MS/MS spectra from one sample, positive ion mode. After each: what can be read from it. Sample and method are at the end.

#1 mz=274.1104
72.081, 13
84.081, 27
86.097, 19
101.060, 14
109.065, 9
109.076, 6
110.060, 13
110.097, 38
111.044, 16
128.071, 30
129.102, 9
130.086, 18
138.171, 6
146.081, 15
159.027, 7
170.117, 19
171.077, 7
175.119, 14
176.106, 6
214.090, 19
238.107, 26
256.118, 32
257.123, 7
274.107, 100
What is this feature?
Precursor loses C2H4O2 to 214.090. Fragments with one fitting formula: 170.117 C9H16NO2+, 146.081 C6H12NO3+, 130.086 C6H12NO2+, 128.071 C6H10NO2+, 111.044 C6H7O2+, 110.097 C7H12N+, 110.060 C6H8NO+, 109.076 C6H9N2+, 109.065 C7H9O+, 101.060 C5H9O2+, 86.097 C5H12N+, 84.081 C5H10N+. Commonly read as 86.097 (leucine or isoleucine immonium), 84.081 (lysine or pipecolate immonium), though other structures fit. Retention 0.6 min.

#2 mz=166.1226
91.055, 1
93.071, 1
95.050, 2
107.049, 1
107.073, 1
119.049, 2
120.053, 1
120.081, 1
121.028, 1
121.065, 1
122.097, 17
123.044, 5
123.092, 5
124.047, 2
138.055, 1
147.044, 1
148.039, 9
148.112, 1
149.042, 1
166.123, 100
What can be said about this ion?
Ion formula C10H16NO+; adduct and structure open. Retention 0.4 min.

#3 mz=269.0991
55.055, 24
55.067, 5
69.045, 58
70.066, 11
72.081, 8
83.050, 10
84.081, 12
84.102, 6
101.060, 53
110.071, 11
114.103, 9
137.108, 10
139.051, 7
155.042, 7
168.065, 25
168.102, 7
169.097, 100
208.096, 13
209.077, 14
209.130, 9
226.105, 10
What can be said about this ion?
Precursor loses C2H4O2 to 209.077. Fragments with one fitting formula: 114.103 C5H12N3+, 110.071 C5H8N3+, 101.060 C5H9O2+. Retention 0.6 min.

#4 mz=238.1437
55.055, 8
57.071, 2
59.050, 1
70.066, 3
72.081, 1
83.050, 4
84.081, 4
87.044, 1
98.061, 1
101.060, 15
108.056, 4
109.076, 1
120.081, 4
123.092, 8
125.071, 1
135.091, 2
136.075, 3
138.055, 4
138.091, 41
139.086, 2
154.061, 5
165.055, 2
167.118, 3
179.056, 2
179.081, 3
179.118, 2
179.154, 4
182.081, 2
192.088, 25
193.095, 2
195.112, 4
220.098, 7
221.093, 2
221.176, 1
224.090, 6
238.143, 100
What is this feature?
Ion formula C13H20NO3+; adduct and structure open. This scan alone may not settle the call. Estimated probability 0.97. Retention 0.4 min.
Ranked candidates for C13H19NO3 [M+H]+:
  7-Angelylretronecine, CC=C(C)C(=O)OC1CCN2CC=C(CO)C12: 0.34
  CC=C(C)C(=O)OCC1=CCN2CCC(O)C12: 0.07
  CC=C(C)C(=O)OCC1=CCN2CC(O)CC12: 0.05
  CC=C(C)C(=O)OC1CC2C(CO)=CCN2C1: 0.04
  something else: 0.50
Peak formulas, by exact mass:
  55.055 C4H7+ (C9H13NO3 lost)
  70.066 C4H8N+ (C9H12O3 lost)
  83.050 C5H7O+ (C8H13NO2 lost)
  84.081 C5H10N+ (C8H10O3 lost)
  101.060 C5H9O2+ (C8H11NO lost)
  120.081 C8H10N+ (C5H10O3 lost)
  136.075 C8H10NO+ (C5H10O2 lost)
  138.055 C7H8NO2+ (C6H12O lost)
  138.091 C8H12NO+ (C5H8O2 lost)
  165.055 C9H9O3+ (C4H11N lost)
  182.081 C9H12NO3+ (C4H8 lost)
  238.143 precursor

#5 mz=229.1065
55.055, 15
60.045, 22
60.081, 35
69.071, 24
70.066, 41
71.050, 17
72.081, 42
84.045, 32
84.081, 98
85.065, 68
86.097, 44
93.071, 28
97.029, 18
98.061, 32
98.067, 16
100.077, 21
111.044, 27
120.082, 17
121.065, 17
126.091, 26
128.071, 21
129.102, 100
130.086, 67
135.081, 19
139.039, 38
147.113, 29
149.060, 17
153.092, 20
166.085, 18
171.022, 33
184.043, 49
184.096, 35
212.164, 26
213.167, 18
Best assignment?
Fragments with one fitting formula: 147.113 C6H15N2O2+, 139.039 C7H7O3+, 135.081 C9H11O+, 126.091 C7H12NO+, 121.065 C8H9O+, 111.044 C6H7O2+, 98.061 C5H8NO+, 97.029 C5H5O2+, 86.097 C5H12N+, 85.065 C5H9O+, 84.045 C4H6NO+. Commonly read as 86.097 (leucine or isoleucine immonium), 84.045 (glutamate or glutamine fragment), though other structures fit. Retention 0.6 min.

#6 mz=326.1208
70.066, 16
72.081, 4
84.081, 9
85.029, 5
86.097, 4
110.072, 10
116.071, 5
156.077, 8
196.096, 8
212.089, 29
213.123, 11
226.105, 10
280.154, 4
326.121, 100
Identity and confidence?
Ion formula probably C13H21NNaO7+. Another ion of the same compound would help confirm this. Estimated probability 0.76. Retention 0.6 min.
Peak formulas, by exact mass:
  70.066 C4H8N+
  72.081 C4H10N+
  84.081 C5H10N+
  85.029 C4H5O2+
  86.097 C5H12N+
  116.071 C5H10NO2+
  196.096 C10H14NO3+ (C3H7NaO4 lost)
  212.089 C8H15NNaO4+ (C5H6O3 lost)
  226.105 C9H17NNaO4+ (C4H4O3 lost)
  326.121 precursor

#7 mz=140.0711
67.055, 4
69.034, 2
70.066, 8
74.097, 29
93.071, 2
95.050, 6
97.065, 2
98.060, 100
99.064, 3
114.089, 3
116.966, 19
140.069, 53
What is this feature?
Precursor loses C2H2O to 98.060. Fragments with one fitting formula: 98.060 C5H8NO+, 95.050 C6H7O+. Retention 0.6 min.

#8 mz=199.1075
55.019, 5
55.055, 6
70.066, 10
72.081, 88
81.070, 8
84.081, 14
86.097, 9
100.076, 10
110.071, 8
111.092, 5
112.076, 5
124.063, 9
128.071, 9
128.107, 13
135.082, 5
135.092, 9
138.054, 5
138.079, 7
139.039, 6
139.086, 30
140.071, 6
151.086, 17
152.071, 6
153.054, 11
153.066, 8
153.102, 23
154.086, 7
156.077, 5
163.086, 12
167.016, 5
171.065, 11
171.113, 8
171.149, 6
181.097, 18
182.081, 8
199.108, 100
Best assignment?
Ion formula C9H15N2O3+; adduct and structure open. This scan alone may not settle the call. Estimated probability 0.97. Retention 0.5 min.
Peak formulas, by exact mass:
  55.019 C3H3O+ (C6H12N2O2 lost)
  55.055 C4H7+ (C5H8N2O3 lost)
  70.066 C4H8N+ (C5H7NO3 lost)
  72.081 C4H10N+ (C5H5NO3 lost)
  81.070 C6H9+ (C3H6N2O3 lost)
  84.081 C5H10N+ (C4H5NO3 lost)
  86.097 C5H12N+ (C4H3NO3 lost)
  100.076 C5H10NO+ (C4H5NO2 lost)
  111.092 C6H11N2+ (C3H4O3 lost)
  112.076 C6H10NO+ (C3H5NO2 lost)
  124.063 C6H8N2O+•
  128.071 C6H10NO2+ (C3H5NO lost)
  128.107 C7H14NO+ (C2HNO2 lost)
  135.092 C8H11N2+ (CH2O2 + H2O lost)
  138.054 C7H8NO2+ (C2H7NO lost)
  139.039 C7H7O3+ (C2H8N2 lost)
  139.086 C7H11N2O+ (C2H4O2 lost)
  140.071 C7H10NO2+ (C2H5NO lost)
  151.086 C8H11N2O+ (CH4O2 lost)
  152.071 C8H10NO2+ (CH5NO lost)
  153.054 C8H9O3+ (CH6N2 lost)
  153.066 C7H9N2O2+ (C2H6O lost)
  153.102 C8H13N2O+ (CH2O2 lost)
  154.086 C8H12NO2+ (CH3NO lost)
  163.086 C9H11N2O+ (2 H2O lost)
  171.113 C8H15N2O2+ (CO lost)
  181.097 C9H13N2O2+ (H2O lost)
  182.081 C9H12NO3+ (NH3 lost)
  199.108 precursor

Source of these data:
Organism or sample type: Rattus norvegicus
Mass spectrometer: Q Exactive
Sample metadata: material: feces; extract: methanol-water methanol-water (1:1); method: C18 reverse phase, positive mode, Q Exactive; time: time point 2; treatment: control diet; latitude and longitude as deposited: 42.06 N, 87.67 W; strain: Sprague Dawley
Title: ONR Primary - Stool and Plasma
MassIVE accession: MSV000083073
